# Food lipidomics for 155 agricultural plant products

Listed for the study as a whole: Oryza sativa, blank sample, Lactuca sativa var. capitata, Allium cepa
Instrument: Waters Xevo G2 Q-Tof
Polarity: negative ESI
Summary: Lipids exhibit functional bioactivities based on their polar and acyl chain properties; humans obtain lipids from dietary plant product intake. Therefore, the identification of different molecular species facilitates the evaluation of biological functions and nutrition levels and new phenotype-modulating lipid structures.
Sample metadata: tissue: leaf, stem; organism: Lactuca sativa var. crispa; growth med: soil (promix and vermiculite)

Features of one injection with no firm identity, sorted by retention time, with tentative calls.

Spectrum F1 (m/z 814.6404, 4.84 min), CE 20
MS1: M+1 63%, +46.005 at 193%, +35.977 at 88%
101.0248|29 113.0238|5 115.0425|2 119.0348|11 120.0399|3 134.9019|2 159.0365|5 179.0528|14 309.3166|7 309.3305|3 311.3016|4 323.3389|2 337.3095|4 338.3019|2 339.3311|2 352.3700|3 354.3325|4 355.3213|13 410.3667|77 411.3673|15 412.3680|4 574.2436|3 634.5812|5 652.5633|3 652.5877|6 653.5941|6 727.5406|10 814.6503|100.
A weak lead: HexCer 40:1;O4, C46H89NO10, [M-H]-.
Peak formulas, by exact mass: 101.0248 C4H5O3-; 113.0238 C5H5O3-; 119.0348 C4H7O4-; 309.3166 C21H41O-; 337.3095 C22H41O2-; 355.3213 C22H43O3-; 410.3667 C25H48NO3-; 634.5812 C40H76NO4- (loss of C6H12O6); 652.5877 C40H78NO5- (loss of C6H10O5); 653.5941 C44H77O3- (loss of C2H11NO7); 727.5406 C41H75O10- (loss of C5H13N); 814.6503 C46H88NO10- (precursor)

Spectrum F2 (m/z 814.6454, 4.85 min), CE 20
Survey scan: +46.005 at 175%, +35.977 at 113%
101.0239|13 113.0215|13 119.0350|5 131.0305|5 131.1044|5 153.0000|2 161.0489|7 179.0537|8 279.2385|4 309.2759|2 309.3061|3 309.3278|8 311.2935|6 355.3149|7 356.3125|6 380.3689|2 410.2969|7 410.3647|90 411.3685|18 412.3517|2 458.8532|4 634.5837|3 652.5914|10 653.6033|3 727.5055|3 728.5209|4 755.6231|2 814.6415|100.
A weak lead: HexCer 40:1;O4, C46H89NO10, [M-H]-.
Peak formulas, by exact mass: 101.0239 C4H5O3-; 119.0350 C4H7O4-; 311.2935 C20H39O2-; 410.3647 C25H48NO3-; 652.5914 C40H78NO5- (loss of C6H10O5); 814.6415 C46H88NO10- (precursor)

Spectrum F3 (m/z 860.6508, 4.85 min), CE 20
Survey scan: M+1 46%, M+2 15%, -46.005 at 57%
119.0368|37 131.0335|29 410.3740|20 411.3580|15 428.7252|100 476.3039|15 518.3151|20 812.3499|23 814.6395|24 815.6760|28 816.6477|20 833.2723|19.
Ion formula C47H90NO12-; adduct and structure open. A better scan would help confirm this. Much of the strong signal is not assigned to this ion.

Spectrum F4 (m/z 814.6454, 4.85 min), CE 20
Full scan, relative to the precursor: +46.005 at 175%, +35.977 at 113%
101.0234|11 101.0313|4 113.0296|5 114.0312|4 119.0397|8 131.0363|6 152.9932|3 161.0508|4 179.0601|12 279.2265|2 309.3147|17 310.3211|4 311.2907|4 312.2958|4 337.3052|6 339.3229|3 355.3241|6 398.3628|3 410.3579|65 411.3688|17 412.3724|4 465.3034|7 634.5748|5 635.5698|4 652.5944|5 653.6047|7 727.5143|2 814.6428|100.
A weak lead: HexCer 40:1;O4, C46H89NO10, [M-H]-.
Peak formulas, by exact mass: 101.0234 C4H5O3-; 131.0363 C5H7O4-; 309.3147 C21H41O-; 355.3241 C22H43O3-; 398.3628 C24H48NO3-; 465.3034 C23H45O9-; 634.5748 C40H76NO4- (loss of C6H12O6); 652.5944 C40H78NO5- (loss of C6H10O5); 653.6047 C41H81O5- (loss of C5H7NO5); 814.6428 C46H88NO10- (precursor)

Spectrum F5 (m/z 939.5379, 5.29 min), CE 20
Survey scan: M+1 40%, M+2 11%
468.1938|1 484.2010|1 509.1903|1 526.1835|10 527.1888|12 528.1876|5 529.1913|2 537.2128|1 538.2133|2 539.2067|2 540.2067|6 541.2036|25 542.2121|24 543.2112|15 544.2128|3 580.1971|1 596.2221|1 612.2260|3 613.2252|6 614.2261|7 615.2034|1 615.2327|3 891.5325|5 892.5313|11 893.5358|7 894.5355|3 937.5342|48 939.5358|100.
Neutral losses: CH2O2 to 893.5358, CH4S to 891.5325.

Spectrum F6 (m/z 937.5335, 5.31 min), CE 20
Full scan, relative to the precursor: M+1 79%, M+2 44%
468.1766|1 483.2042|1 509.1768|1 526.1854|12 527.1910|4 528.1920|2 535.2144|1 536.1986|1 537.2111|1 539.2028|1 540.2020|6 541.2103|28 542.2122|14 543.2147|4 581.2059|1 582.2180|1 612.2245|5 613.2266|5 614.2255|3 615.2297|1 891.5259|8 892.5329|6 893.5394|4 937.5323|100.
Neutral losses: CO2 to 893.5394, CH2O2 to 891.5259.

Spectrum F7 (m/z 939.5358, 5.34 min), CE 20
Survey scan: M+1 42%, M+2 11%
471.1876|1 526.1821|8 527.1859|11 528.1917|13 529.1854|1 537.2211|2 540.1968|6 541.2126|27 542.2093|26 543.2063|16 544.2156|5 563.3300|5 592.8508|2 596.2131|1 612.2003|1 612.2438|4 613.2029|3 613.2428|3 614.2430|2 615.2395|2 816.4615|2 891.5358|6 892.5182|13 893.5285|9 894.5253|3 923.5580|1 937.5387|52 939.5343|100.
Neutral losses: CH2O2 to 893.5285, CH4S to 891.5358.

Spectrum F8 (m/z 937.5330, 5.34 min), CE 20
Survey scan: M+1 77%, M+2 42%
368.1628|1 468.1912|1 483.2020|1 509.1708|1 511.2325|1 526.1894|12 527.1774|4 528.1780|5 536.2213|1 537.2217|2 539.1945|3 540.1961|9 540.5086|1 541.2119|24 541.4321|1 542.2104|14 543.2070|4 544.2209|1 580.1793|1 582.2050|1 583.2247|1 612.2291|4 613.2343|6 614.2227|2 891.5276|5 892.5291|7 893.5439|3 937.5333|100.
Neutral losses: CO2 to 893.5439, CH2O2 to 891.5276.
